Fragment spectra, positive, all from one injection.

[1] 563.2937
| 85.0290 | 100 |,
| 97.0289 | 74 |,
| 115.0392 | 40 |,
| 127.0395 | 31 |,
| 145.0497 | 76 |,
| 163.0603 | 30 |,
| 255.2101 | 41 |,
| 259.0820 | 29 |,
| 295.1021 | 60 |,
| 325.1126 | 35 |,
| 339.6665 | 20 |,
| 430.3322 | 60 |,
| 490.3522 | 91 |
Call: By mass alone: 163.0603 C6H11O5+, 145.0497 C6H9O4+, 127.0395 C6H7O3+, 115.0392 C5H7O3+, 97.0289 C5H5O2+, 85.0290 C4H5O2+.

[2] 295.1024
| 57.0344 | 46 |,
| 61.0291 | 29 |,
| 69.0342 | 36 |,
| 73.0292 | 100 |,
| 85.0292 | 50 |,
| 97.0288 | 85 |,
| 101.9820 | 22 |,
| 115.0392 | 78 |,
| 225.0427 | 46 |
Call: Losses from the precursor: C6H12O6 to 115.0392. By mass alone: 115.0392 C5H7O3+, 97.0288 C5H5O2+.

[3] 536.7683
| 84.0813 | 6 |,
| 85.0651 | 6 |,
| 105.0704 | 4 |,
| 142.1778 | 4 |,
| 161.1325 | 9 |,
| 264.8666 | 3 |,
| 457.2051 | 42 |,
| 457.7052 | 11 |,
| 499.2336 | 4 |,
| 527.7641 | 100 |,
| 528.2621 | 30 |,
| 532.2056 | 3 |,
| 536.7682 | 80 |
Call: By mass alone: 161.1325 C12H17+, 85.0651 C5H9O+, 84.0813 C5H10N+.
